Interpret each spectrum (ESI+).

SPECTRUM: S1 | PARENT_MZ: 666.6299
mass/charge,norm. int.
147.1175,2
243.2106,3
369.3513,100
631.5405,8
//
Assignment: Formula candidates: C42H85NO2P+, score 0.21. Observed at 911 s.

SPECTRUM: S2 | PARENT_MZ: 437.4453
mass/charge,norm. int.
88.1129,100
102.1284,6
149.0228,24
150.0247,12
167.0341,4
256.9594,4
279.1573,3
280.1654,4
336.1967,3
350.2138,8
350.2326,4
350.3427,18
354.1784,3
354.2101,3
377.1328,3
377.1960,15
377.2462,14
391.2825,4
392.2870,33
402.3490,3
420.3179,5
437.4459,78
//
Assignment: Small ions: 102.1284 C6H16N+, 88.1129 C5H14N+. Observed at 973 s.

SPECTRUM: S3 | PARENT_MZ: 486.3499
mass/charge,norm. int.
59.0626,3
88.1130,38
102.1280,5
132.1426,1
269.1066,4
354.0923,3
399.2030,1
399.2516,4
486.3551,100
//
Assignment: Small ions: 102.1280 C6H16N+, 88.1130 C5H14N+. Observed at 993 s.

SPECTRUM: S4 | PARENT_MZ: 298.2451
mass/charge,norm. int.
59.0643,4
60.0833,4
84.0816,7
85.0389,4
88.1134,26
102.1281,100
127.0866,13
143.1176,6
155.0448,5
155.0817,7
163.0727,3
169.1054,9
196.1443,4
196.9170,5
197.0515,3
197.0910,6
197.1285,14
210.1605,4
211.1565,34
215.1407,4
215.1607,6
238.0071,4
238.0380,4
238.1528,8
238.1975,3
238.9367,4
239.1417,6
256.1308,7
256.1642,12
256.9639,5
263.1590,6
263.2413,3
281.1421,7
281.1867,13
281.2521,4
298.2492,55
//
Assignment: Small ions: 102.1281 C6H16N+, 84.0816 C5H10N+. Observed at 1035 s.

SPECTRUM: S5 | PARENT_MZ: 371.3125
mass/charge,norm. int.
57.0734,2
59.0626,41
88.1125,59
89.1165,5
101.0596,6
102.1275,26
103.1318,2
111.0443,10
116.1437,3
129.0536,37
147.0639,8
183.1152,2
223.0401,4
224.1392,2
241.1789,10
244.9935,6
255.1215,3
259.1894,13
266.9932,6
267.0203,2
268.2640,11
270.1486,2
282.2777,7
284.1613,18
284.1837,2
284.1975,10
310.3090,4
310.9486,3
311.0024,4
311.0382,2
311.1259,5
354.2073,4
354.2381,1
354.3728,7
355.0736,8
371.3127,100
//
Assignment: Small ions: 116.1437 C7H18N+, 111.0443 C6H7O2+, 102.1275 C6H16N+, 88.1125 C5H14N+. Observed at 1052 s.

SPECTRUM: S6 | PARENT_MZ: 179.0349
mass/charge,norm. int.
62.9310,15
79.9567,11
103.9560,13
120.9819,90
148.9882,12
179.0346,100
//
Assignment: Reads as iron adduct ion (FeC3H13N3O2+). Observed at 1066 s.

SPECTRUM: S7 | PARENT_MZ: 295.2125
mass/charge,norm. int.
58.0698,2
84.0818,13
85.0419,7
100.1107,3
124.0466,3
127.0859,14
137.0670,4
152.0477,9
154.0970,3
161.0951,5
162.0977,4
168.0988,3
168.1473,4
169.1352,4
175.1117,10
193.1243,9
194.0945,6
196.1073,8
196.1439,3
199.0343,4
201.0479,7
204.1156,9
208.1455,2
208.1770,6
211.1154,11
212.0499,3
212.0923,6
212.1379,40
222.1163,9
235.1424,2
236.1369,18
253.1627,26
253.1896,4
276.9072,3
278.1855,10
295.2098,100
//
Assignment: Neutral losses: NH3 to 278.1855. Small ions: 154.0970 C7H12N3O+, 84.0818 C5H10N+. Possible markers: 84.0818 (lysine or pipecolate immonium). Observed at 1075 s.

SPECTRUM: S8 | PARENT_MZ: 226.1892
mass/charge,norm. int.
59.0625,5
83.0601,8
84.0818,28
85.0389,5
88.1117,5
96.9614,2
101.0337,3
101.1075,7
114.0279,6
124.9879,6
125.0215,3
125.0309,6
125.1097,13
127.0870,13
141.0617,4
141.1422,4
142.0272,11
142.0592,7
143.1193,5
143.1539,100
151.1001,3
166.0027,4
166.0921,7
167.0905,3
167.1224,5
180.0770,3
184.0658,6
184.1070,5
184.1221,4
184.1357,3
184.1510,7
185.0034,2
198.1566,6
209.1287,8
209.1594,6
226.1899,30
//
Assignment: Small ions: 143.1539 C8H19N2+, 101.1075 C5H13N2+, 88.1117 C5H14N+, 83.0601 C4H7N2+. Observed at 1088 s.

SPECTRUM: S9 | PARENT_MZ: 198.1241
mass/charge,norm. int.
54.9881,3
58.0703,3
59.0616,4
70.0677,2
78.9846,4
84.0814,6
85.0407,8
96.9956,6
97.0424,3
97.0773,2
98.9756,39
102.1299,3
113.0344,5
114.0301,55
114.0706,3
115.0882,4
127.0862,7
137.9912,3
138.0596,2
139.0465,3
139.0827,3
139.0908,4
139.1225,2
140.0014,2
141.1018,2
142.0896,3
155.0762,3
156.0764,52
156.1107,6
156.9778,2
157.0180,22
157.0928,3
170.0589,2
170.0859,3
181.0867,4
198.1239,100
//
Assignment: Ion C9H16N3O2+, likely [M+H]+ of C9H15N3O2; structure open. This scan alone may not settle the call. Observed at 1101 s.
Peaks:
  84.0814 C5H10N+ (loss of C4H6N2O2)
  113.0344 C4H5N2O2+ (loss of C5H11N)
  114.0301 C3H4N3O2+ (loss of C6H12)
  127.0862 C6H11N2O+ (loss of C3H5NO)
  139.1225 C8H15N2+ (loss of CHNO2)
  156.0764 C6H10N3O2+ (loss of C3H6)
  198.1239 C9H16N3O2+ (precursor)

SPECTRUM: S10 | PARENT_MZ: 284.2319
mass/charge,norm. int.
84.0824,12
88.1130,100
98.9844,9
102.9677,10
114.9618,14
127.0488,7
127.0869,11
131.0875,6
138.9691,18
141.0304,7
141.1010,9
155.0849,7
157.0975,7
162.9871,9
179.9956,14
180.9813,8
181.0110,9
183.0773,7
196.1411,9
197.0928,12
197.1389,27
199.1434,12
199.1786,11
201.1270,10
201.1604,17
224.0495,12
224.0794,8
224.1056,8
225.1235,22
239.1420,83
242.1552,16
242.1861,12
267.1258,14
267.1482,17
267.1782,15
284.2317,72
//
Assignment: Neutral losses: C3H6 to 242.1861. Small ions: 127.0869 C6H11N2O+, 88.1130 C5H14N+. Observed at 1107 s.

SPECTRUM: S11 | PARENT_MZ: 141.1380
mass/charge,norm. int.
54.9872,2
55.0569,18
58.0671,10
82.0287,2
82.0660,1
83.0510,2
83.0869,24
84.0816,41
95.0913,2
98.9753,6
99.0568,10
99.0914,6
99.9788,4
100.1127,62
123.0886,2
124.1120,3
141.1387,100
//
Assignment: Best ion formula, uncertain: C8H17N2+. Observed at 1188 s.
Peaks:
  84.0816 C5H10N+ (loss of C3H7N)
  99.0914 C5H11N2+ (loss of C3H6)
  100.1127 C6H14N+ (loss of C2H3N)
  124.1120 C8H14N+ (loss of NH3)
  141.1387 C8H17N2+ (precursor)

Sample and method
Species: Homo sapiens
This injection: treatment: rest; material: plasma; method: reversed-phase LC-MS, positive mode, QTOF; clinical group: scleroderma with PAH
Project: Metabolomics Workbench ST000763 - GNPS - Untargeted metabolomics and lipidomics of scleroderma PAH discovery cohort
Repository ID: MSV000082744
